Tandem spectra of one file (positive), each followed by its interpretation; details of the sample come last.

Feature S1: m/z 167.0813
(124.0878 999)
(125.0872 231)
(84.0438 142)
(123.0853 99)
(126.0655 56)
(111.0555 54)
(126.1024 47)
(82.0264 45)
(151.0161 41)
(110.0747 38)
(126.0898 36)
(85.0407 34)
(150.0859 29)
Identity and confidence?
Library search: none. No confident formula. By mass alone: 126.0655 C5H8N3O+, 111.0555 C5H7N2O+, 84.0438 C4H6NO+. Retention 9.9 min.

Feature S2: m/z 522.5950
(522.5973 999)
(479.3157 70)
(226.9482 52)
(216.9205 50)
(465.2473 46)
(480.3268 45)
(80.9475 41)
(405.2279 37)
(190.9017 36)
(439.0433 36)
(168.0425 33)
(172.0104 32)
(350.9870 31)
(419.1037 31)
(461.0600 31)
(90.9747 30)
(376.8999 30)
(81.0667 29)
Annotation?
Ion formula probably C36H76N+. A better scan would help confirm this. Retention 9.8 min.

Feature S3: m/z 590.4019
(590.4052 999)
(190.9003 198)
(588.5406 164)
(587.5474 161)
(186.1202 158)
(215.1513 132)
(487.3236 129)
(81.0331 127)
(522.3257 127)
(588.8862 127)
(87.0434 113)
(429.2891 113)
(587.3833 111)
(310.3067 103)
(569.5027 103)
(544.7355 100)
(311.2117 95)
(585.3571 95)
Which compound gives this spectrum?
Ion formula probably C32H57NNaO7+. Another ion of the same compound would help confirm this. Retention 9.0 min.

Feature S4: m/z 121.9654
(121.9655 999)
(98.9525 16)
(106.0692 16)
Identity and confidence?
Likely inorganic or metal-containing ion. A better scan would help confirm this. Confidence 0.69. Retention 9.9 min.

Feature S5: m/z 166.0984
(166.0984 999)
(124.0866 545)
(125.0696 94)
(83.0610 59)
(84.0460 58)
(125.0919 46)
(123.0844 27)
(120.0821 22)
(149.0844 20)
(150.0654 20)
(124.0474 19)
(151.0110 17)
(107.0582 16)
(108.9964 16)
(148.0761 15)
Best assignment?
C8H12N3O+; most likely C8H11N3O as [M+H]+. No structure assigned. A better scan would help confirm this. Confidence 0.74. Retention 9.3 min.
Peak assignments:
  83.0610 = C4H7N2+ (C4H5NO lost)
  124.0866 = C6H10N3+ (C2H2O lost)
  125.0696 = C6H9N2O+ (C2H3N lost)
  166.0984 = C8H12N3O+ (precursor)

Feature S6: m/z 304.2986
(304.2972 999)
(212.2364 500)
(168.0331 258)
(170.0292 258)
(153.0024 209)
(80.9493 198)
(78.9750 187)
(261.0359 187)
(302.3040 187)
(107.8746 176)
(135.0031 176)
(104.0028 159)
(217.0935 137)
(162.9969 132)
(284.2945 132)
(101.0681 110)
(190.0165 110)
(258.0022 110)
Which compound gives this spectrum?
Tentatively Benzododecinium, CCCCCCCCCCCC[N+](C)(C)Cc1ccccc1 or a related isomer (C21H38N, [M]+). Much of the strong signal is not assigned to this ion. Retention 9.9 min.

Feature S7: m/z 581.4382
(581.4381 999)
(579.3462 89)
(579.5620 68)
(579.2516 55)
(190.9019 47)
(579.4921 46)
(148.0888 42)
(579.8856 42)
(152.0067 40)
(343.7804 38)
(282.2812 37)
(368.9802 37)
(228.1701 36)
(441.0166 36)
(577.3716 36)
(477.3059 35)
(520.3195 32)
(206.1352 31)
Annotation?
Ion formula probably C32H62NaO7+. A better scan would help confirm this. Retention 9.2 min.

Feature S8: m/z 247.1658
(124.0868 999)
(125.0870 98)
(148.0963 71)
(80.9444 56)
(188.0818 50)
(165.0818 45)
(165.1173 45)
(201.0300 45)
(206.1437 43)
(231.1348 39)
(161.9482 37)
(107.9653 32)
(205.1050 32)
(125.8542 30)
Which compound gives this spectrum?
Ion formula C12H19N6+; adduct and structure open. A better scan would help confirm this. Confidence 0.96. Retention 9.7 min.
Peak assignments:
  124.0868 = C6H10N3+

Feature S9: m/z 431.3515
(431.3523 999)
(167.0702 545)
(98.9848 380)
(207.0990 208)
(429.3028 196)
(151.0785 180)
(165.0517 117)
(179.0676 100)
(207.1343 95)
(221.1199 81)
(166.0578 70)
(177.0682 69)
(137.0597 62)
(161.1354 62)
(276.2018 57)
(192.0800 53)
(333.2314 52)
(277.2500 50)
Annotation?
Ion formula C28H47O3+; adduct and structure open. Retention 9.3 min.

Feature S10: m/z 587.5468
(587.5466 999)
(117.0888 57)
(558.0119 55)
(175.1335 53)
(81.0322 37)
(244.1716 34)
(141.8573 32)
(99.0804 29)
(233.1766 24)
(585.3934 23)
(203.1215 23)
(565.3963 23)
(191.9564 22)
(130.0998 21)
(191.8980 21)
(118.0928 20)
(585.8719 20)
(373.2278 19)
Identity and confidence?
Ion formula probably C36H72N2NaO2+. Another ion of the same compound would help confirm this. Retention 9.1 min.

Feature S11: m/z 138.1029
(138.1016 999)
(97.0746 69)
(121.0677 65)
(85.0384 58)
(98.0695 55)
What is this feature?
Ion formula probably C7H12N3+. A better scan would help confirm this. Retention 9.7 min.

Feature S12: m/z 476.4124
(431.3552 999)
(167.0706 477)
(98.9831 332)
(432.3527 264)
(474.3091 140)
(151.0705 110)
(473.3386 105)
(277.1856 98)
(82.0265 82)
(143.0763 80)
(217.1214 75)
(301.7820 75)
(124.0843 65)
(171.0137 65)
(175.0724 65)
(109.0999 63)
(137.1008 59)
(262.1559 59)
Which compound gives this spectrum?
Ion formula probably C30H54NO3+. A better scan would help confirm this. Retention 9.2 min.

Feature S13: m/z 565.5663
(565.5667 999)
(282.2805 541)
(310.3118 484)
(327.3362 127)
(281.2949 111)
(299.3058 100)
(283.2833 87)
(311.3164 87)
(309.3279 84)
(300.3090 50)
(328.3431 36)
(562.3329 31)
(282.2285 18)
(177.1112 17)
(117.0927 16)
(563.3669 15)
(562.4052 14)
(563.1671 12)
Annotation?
Ion formula C36H73N2O2+; adduct and structure open. A better scan would help confirm this. Confidence 0.98. Retention 9.1 min.
Peak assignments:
  281.2949 = C18H37N2+
  299.3058 = C18H39N2O+
  310.3118 = C20H40NO+
  327.3362 = C20H43N2O+
  565.5667 = C36H73N2O2+ (precursor)

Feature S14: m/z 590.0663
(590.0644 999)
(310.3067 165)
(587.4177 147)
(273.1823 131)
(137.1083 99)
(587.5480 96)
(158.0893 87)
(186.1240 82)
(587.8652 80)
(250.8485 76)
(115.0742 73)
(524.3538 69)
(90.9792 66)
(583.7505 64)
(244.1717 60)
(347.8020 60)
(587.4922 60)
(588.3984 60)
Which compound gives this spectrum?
Likely inorganic or metal-containing ion. A better scan would help confirm this. Confidence 0.77. Retention 9.0 min.

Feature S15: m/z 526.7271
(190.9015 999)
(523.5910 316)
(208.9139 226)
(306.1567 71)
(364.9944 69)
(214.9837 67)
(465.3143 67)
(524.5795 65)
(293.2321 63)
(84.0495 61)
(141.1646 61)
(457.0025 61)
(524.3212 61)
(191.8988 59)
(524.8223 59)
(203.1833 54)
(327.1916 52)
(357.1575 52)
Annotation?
Likely inorganic or metal-containing ion. A better scan would help confirm this. Confidence 0.76. Retention 9.3 min.

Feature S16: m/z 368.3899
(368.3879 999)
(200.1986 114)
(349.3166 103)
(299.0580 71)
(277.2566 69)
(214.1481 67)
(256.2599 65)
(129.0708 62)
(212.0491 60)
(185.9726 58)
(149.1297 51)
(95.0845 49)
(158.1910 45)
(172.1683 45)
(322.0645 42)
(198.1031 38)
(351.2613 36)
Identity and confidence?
Ion formula C24H50NO+; adduct and structure open. A better scan would help confirm this. Retention 8.9 min.

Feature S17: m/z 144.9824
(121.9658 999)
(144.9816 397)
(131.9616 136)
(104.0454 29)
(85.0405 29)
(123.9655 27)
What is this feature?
Likely inorganic or metal-containing ion. Confidence 0.80. Retention 9.7 min.

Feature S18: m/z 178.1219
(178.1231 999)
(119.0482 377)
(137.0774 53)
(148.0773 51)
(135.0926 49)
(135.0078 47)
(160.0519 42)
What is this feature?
Ion formula probably C11H16NO+. Confidence 0.68. Retention 9.5 min.
Peak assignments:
  119.0482 = C8H7O+ (C3H9N lost)
  178.1231 = C11H16NO+ (precursor)

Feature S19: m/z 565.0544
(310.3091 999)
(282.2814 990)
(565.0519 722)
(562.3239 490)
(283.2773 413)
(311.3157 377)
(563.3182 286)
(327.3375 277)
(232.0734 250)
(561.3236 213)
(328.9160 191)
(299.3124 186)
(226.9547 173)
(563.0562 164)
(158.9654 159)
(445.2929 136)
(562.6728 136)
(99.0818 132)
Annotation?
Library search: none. No confident formula. Retention 9.6 min.

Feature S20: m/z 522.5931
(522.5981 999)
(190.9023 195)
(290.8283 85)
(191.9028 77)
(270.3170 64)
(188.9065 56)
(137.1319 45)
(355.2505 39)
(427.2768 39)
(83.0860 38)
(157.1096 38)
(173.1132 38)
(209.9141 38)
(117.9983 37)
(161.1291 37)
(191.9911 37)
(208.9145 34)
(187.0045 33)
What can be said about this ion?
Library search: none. No confident formula. By mass alone: 137.1319 C10H17+, 83.0860 C6H11+. Retention 9.4 min.

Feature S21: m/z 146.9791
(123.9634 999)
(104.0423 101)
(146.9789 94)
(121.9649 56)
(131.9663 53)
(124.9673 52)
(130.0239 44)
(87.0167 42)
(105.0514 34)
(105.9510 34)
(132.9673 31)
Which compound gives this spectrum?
Likely inorganic or metal-containing ion. Confidence 0.80. Retention 9.3 min.

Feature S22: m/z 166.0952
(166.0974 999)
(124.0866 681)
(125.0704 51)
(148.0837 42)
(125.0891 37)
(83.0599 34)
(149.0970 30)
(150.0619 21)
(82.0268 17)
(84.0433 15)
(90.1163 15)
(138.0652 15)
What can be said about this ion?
C8H12N3O+; most likely C8H11N3O as [M+H]+. No structure assigned. Confidence 0.89. Retention 9.8 min.
Peak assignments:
  83.0599 = C4H7N2+ (C4H5NO lost)
  124.0866 = C6H10N3+ (C2H2O lost)
  125.0704 = C6H9N2O+ (C2H3N lost)
  166.0974 = C8H12N3O+ (precursor)
Structure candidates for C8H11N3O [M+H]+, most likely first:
  CC(=O)Nc1ccc(C)c(N)n1 (in silico) 8%
  CC(=O)Nc1cc(C)cc(N)n1 (in silico) 4%
  CC(=O)Nc1nc(N)ccc1C (in silico) 3%
  none of these 85%

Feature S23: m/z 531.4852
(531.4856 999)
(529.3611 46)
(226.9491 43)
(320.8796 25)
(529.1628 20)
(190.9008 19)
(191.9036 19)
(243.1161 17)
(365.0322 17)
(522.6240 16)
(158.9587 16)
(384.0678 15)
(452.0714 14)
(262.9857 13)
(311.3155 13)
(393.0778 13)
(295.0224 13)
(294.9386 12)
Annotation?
Ion formula C32H64N2NaO2+; adduct and structure open. Another ion of the same compound would help confirm this. Retention 9.7 min.

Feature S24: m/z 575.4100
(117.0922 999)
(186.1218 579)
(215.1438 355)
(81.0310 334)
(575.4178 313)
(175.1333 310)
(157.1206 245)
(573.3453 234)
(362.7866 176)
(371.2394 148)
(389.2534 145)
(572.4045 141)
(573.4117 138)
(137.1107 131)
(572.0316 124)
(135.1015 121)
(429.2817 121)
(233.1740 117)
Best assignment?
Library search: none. No confident formula. By mass alone: 135.1015 C6H15O3+. Retention 9.0 min.

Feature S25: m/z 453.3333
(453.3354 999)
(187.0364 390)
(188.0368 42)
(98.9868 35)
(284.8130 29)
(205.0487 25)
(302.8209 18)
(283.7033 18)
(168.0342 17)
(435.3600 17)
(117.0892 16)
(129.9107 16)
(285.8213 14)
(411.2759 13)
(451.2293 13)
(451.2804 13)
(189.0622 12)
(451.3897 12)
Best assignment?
Ion formula probably C30H45O3+. A better scan would help confirm this. Retention 9.3 min.

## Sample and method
Source: Homo sapiens
Acquired on: maXis
Study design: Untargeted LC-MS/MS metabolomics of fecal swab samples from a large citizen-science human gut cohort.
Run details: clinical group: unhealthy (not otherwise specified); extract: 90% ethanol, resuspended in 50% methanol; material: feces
Project: AmericanGut3K dataset
